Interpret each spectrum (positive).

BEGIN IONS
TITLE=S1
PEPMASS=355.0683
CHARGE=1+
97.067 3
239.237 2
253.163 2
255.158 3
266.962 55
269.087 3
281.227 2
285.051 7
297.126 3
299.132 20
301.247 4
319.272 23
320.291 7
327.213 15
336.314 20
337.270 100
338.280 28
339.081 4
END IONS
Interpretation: Reads as siloxane background ion. A better scan would help confirm this. Estimated probability 0.93. tR 20.9 min.

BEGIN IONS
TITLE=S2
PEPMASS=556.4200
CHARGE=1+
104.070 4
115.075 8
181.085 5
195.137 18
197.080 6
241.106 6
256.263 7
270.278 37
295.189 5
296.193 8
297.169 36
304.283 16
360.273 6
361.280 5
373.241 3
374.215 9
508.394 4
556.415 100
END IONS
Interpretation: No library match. Formula candidates: C31H58NO7+ (score 0.32, explains 89%). Fragments with one fitting formula: 115.075 C6H11O2+, 104.070 C4H10NO2+. tR 21.0 min.

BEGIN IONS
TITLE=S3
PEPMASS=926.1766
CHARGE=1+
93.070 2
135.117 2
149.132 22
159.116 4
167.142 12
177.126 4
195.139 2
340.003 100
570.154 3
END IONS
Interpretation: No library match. No formula scored well. Fragments with one fitting formula: 167.142 C11H19O+, 149.132 C11H17+. tR 21.0 min.

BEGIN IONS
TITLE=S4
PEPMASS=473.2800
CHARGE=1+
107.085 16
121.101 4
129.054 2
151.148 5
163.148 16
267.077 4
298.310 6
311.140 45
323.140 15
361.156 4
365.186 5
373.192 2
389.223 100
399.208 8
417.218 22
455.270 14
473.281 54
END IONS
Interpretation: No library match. Formula candidates: C28H42O4P+ (score 0.42, explains 96%). Losses from the precursor: H2O to 455.270, C4H8 to 417.218. Fragments with one fitting formula: 163.148 C12H19+, 107.085 C8H11+. tR 21.1 min.

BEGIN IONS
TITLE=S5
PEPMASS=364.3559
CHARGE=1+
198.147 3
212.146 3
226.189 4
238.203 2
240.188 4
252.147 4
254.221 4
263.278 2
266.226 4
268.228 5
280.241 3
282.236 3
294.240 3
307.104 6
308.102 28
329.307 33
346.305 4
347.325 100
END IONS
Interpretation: Ion formula C24H46NO+; adduct and structure open. A better scan would help confirm this. tR 21.2 min.

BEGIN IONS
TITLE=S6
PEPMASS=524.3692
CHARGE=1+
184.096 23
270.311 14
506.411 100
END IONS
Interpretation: Best ion formula, uncertain: C26H55NO7P+. Some main peaks are unassigned, so the spectrum may be mixed. tR 21.2 min.

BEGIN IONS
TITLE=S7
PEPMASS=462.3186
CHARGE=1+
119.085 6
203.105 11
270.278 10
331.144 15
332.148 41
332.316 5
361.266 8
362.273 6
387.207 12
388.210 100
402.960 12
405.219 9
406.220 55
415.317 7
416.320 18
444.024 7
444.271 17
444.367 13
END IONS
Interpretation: Best ion formula, uncertain: C27H44NO5+. A better scan would help confirm this. tR 21.4 min.

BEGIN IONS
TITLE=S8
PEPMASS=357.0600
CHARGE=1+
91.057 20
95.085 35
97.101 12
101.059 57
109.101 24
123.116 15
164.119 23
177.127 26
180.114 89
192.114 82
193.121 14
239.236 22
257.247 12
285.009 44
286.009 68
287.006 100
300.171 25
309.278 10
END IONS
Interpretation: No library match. No formula scored well. Fragments with one fitting formula: 123.116 C9H15+, 109.101 C8H13+, 101.059 C5H9O2+, 97.101 C7H13+, 95.085 C7H11+. tR 21.4 min.

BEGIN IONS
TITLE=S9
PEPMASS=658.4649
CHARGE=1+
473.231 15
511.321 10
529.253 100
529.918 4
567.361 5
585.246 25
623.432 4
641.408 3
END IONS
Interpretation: Ion formula C39H64NO7+; adduct and structure open. A better scan would help confirm this. Some main peaks are unassigned, so the spectrum may be mixed. tR 21.7 min.

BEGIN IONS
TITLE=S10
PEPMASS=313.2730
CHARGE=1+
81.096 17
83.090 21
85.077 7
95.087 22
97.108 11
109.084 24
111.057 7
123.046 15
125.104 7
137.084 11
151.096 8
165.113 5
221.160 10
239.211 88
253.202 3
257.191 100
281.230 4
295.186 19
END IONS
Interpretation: Best ion formula, uncertain: C19H37O3+. A better scan would help confirm this. Some main peaks are unassigned, so the spectrum may be mixed. tR 21.8 min.

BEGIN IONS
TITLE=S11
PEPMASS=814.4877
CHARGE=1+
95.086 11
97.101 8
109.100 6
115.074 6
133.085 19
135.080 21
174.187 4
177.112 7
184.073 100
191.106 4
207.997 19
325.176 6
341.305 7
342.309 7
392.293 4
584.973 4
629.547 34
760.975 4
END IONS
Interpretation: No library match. No formula scored well. Fragments with one fitting formula: 135.080 C9H11O+, 133.085 C6H13O3+, 109.100 C8H13+, 97.101 C7H13+, 95.086 C7H11+. tR 22.5 min.

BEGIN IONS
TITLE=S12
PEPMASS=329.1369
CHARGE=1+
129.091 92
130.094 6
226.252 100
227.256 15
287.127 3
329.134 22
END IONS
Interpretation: Best ion formula, uncertain: C19H21O5+. A better scan would help confirm this. tR 22.6 min.

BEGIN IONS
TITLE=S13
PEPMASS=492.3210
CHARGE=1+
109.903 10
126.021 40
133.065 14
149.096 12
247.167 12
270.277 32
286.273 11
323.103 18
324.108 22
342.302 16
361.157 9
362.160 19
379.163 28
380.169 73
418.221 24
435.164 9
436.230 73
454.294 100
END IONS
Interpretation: Ion formula C28H47NO4P+; adduct and structure open. This ion alone may not settle the call. tR 22.6 min.

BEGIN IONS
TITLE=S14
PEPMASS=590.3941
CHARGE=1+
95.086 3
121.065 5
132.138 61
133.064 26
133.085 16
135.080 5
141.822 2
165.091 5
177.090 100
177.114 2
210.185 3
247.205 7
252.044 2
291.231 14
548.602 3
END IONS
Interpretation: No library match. Formula candidates: C34H57NO5P+ (score 0.85, explains 83%). Assuming C34H57NO5P+: main product ions: 291.231 C19H31O2+, 247.205 C17H27O+, 177.090 C11H13O2+, 165.091 C10H13O2+, 135.080 C9H11O+, 133.064 C9H9O+, 132.138 C7H18NO+, 121.065 C8H9O+. tR 22.7 min.

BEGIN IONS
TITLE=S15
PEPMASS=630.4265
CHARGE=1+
95.085 2
109.101 13 C8H13+
119.085 3
137.095 2
155.106 34 C9H15O2+
172.133 70 C9H18NO2+
173.117 12
291.114 9 C16H20O3P+
347.176 100 C20H28O3P+
403.238 46 C24H36O3P+
441.290 4
459.300 8 C28H44O3P+ (loss of C9H17NO2)
483.263 6
501.275 5 C29H42O5P+ (loss of C8H19N)
539.326 6
557.337 7 C33H50O5P+ (loss of C4H11N)
END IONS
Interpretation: Best ion formula, uncertain: C37H61NO5P+. Estimated probability 0.66. tR 23.3 min.

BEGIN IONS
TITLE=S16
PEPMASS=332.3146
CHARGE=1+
122.081 21 C4H12NO3+
184.947 4
203.210 4
219.938 3
274.246 4
284.293 37 C18H38NO+ (loss of CH4O2)
332.315 100 C19H42NO3+ (precursor)
END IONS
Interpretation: Best ion formula, uncertain: C19H42NO3+. Estimated probability 0.81. tR 23.3 min.

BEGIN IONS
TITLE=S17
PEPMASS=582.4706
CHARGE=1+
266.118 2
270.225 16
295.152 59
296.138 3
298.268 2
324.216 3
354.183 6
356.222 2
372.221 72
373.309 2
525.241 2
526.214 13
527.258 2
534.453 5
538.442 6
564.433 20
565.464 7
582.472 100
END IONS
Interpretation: Best ion formula, uncertain: C34H64NO6+. tR 23.4 min.

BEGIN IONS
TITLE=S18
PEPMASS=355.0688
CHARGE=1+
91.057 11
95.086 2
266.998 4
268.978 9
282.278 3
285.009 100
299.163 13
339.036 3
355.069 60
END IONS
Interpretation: Reads as siloxane background ion. Estimated probability 0.95. tR 23.5 min.

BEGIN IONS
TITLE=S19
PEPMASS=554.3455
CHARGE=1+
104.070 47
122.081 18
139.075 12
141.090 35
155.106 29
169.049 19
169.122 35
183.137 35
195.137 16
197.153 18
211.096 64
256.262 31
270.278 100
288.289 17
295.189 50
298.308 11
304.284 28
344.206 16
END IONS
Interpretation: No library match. Formula candidates: C33H48NO6+ (score 0.83, explains 100%). Assuming C33H48NO6+: assigned ions: 344.206 C17H30NO6+, 304.284 C17H38NO3+, 298.308 C19H40NO+, 295.189 C17H27O4+, 288.289 C17H38NO2+, 270.278 C17H36NO+, 256.262 C16H34NO+, 211.096 C11H15O4+, 197.153 C12H21O2+, 195.137 C12H19O2+, 183.137 C11H19O2+, 169.122 C10H17O2+, 169.049 C8H9O4+, 155.106 C9H15O2+, 141.090 C8H13O2+, 139.075 C8H11O2+, 122.081 C4H12NO3+, 104.070 C4H10NO2+. tR 23.6 min.

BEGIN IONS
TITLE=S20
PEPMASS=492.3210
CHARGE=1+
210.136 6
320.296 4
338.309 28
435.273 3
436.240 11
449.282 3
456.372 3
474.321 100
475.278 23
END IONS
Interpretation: Best ion formula, uncertain: C28H47NO4P+. This ion alone may not settle the call. Some main peaks are unassigned, so the spectrum may be mixed. tR 23.7 min.

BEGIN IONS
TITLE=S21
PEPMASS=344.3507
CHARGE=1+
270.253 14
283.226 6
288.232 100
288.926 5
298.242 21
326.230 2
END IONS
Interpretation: Best ion formula, uncertain: C21H46NO2+. Some main peaks are unassigned, so the spectrum may be mixed. tR 23.9 min.

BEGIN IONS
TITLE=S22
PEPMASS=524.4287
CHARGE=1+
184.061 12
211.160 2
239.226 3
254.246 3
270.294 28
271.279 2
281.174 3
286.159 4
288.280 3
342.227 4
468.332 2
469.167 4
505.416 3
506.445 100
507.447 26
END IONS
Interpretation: Best ion formula, uncertain: C31H58NO5+. A better scan would help confirm this. tR 23.9 min.

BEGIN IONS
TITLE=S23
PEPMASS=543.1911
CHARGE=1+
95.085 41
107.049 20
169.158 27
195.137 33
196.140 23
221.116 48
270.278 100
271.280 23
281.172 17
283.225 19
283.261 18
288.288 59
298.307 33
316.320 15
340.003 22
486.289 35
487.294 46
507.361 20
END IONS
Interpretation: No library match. No formula scored well. Fragments with one fitting formula: 107.049 C7H7O+, 95.085 C7H11+. tR 23.9 min.

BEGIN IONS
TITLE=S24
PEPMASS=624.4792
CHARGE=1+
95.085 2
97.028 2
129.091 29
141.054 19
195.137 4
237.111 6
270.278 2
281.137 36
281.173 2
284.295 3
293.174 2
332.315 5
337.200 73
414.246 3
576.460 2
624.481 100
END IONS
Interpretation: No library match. Formula candidates: C36H66NO7+ (score 0.56, explains 100%). Assuming C36H66NO7+: fragments: 337.200 C19H29O5+, 332.315 C19H42NO3+, 284.295 C18H38NO+, 281.137 C15H21O5+, 237.111 C13H17O4+, 195.137 C12H19O2+, 141.054 C7H9O3+, 129.091 C7H13O2+. tR 24.0 min.

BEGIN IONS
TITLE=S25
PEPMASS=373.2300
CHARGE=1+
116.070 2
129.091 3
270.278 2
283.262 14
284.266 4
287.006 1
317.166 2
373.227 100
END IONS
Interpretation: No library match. No formula scored well. Fragments with one fitting formula: 129.091 C7H13O2+, 116.070 C5H10NO2+. tR 24.0 min.

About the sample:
Organism: Homo sapiens
Mass spectrometer: LTQ Orbitrap Velos
Preparation in this study: Lipids extracted from infected cells; LC-MS on LTQ Orbitrap Velos in positive ionization mode.
This injection: treatment: mock infection; dose: MOI 5; time: 12 h post-infection; material: cells; strain: 2B4; method: lipidomics, positive ionization, LTQ Orbitrap Velos
Data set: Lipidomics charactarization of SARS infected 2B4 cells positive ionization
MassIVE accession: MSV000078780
